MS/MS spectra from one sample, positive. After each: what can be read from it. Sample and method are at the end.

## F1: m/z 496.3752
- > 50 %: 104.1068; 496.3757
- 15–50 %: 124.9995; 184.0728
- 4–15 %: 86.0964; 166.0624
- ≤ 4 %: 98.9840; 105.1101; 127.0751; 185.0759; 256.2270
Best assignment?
Likely the lipid LPC O-17:0 (C25H54NO6P, [M+H]+). (p = 0.79). It comes off at 689 s.

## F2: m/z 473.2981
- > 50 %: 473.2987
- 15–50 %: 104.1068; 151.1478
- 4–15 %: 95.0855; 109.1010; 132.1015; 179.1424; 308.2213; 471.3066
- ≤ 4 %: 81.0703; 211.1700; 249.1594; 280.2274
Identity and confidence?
Candidate ion formulas, none certain: C27H41N2O5+, score 0.18. Small ions: 151.1478 C11H19+, 104.1068 C5H14NO+, 95.0855 C7H11+. Possible markers: 104.1068 (choline). It comes off at 700 s.

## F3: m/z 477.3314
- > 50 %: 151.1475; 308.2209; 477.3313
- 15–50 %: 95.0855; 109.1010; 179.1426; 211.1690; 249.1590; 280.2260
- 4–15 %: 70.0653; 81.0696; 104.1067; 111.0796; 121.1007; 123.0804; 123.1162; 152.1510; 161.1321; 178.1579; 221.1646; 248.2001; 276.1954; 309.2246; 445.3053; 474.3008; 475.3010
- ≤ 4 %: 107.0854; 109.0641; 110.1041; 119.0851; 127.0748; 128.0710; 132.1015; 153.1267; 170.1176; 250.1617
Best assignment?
Ion formula probably C30H46NaO3+. Another ion of the same compound would help confirm this. (p = 0.75). It comes off at 696 s.

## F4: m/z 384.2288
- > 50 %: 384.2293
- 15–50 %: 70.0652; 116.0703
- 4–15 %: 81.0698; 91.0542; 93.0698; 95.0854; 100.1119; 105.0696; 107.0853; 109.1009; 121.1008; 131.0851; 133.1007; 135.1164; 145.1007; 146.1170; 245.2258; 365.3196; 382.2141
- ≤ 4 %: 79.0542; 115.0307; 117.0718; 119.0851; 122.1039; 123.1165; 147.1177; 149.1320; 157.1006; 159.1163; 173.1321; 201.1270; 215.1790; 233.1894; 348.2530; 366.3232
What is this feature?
Candidate ion formulas, none certain: C20H35NO4P+, score 0.14. Small ions: 116.0703 C5H10NO2+, 93.0698 C7H9+, 70.0652 C4H8N+. Possible markers: 70.0652 (proline immonium). It comes off at 691 s.

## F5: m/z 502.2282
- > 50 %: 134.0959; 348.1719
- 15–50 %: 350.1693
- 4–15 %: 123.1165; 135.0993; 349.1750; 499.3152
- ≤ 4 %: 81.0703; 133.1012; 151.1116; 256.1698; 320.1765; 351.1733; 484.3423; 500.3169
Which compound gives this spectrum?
Small ions: 134.0959 C9H12N+, 123.1165 C9H15+. It comes off at 700 s.

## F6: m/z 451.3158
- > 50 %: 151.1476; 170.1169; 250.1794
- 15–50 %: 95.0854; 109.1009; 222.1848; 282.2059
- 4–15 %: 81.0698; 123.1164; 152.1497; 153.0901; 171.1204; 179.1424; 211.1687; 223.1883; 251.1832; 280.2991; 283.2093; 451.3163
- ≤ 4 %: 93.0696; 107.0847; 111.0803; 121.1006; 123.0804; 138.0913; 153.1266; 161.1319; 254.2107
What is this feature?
Ion formula probably C25H43N2O5+. (p = 0.59). It comes off at 693 s.

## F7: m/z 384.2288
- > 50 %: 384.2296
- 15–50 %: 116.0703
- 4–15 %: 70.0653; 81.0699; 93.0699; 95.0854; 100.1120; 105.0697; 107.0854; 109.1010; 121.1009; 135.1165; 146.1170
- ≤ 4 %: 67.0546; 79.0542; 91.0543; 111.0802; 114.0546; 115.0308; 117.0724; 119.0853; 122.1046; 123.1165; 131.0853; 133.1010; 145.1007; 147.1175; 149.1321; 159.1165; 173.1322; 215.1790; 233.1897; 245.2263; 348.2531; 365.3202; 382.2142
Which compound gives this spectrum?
Candidate ion formulas, none certain: C20H35NO4P+, score 0.20. Small ions: 116.0703 C5H10NO2+, 93.0699 C7H9+, 70.0653 C4H8N+. Possible markers: 70.0653 (proline immonium). It comes off at 689 s.

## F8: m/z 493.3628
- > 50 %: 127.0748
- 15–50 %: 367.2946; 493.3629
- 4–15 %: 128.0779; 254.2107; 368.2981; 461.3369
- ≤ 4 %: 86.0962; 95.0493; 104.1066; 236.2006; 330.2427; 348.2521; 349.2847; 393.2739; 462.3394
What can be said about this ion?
Fragments: 461.3369 C27H45N2O4+, 367.2946 C21H39N2O3+, 254.2107 C15H28NO2+, 127.0748 C7H11O2+. Likely formula C28H48N2O5 ([M+H]+, ion C28H49N2O5+). Class: Carboxylic acids and derivatives. (p = 0.73). It comes off at 702 s.

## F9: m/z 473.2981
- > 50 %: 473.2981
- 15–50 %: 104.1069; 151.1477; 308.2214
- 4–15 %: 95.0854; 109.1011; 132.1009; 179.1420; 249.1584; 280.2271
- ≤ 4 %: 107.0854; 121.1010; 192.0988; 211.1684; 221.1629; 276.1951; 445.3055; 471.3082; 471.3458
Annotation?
Candidate ion formulas, none certain: C27H41N2O5+, score 0.14. Mass differences fit CO to 445.3055. Small ions: 151.1477 C11H19+, 104.1069 C5H14NO+, 95.0854 C7H11+. Possible markers: 104.1069 (choline). It comes off at 699 s.

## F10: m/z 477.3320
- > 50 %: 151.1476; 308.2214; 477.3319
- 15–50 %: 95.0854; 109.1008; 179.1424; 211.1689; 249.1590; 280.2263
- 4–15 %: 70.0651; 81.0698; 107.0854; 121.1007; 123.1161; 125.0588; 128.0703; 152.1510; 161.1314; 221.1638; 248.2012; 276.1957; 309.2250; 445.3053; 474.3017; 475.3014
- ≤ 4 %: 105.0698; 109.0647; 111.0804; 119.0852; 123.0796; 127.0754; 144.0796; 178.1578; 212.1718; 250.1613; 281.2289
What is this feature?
Ion formula probably C30H46NaO3+. Another ion of the same compound would help confirm this. (p = 0.80). It comes off at 693 s.

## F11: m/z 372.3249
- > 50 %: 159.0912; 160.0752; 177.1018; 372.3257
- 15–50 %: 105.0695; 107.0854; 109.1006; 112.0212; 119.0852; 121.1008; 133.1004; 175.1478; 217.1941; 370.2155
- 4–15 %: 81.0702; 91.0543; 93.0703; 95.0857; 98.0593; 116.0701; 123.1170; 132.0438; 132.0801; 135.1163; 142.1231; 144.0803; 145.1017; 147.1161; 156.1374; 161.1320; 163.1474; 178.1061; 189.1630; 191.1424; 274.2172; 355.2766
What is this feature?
Small ions: 159.0912 C10H11N2+, 121.1008 C9H13+, 107.0854 C8H11+. Possible markers: 159.0912 (tryptophan immonium). It comes off at 698 s.

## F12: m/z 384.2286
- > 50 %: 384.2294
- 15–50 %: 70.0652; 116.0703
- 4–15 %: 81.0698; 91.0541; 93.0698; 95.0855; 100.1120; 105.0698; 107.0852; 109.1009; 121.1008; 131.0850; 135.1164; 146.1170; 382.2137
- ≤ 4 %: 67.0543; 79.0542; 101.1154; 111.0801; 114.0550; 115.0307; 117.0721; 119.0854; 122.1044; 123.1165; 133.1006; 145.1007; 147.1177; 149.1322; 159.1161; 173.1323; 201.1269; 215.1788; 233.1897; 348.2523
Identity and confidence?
Candidate ion formulas, none certain: C20H35NO4P+, score 0.20. Small ions: 116.0703 C5H10NO2+, 100.1120 C6H14N+, 70.0652 C4H8N+. Possible markers: 70.0652 (proline immonium). It comes off at 687 s.

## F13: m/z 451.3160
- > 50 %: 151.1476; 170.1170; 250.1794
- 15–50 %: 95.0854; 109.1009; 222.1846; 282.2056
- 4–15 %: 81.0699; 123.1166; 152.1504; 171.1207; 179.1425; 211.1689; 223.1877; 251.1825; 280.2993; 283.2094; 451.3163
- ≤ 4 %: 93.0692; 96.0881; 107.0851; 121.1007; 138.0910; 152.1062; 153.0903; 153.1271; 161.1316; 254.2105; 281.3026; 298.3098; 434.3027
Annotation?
Main product ions: 250.1794 C15H24NO2+, 170.1170 C9H16NO2+, 151.1476 C11H19+. Ion formula probably C25H43N2O5+. (p = 0.59). It comes off at 697 s.

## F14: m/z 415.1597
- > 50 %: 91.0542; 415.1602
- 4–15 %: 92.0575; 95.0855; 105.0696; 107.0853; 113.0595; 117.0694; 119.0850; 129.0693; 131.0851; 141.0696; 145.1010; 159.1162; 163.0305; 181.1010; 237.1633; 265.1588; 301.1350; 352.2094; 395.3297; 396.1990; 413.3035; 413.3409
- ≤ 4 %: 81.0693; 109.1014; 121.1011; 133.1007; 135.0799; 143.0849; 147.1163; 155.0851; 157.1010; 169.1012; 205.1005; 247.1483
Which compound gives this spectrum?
Candidate ion formulas, none certain: C20H23N4O6+, score 0.14. Mass differences fit C12H20O10 to 91.0542. Small ions: 145.1010 C11H13+, 129.0693 C10H9+, 91.0542 C7H7+. Possible markers: 91.0542 (benzyl or tropylium). It comes off at 690 s.

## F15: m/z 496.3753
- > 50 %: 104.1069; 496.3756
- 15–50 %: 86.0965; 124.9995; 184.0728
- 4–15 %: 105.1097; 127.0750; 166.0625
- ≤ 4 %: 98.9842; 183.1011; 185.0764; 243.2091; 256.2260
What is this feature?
Peaks explained: 184.0728 C5H15NO4P+, 124.9995 C2H6O4P+, 104.1069 C5H14NO+. Likely the lipid LPC O-17:0 (C25H54NO6P, [M+H]+). (p = 0.78). It comes off at 691 s.

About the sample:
Organism: Callyspongia (sponge)
This injection: extract: dichloromethane-methanol (1:1); method: C18 reversed phase, positive ESI, Bruker ImpactII Qq-TOF; setting: Solomon Islands; material: frozen sponge tissue
Data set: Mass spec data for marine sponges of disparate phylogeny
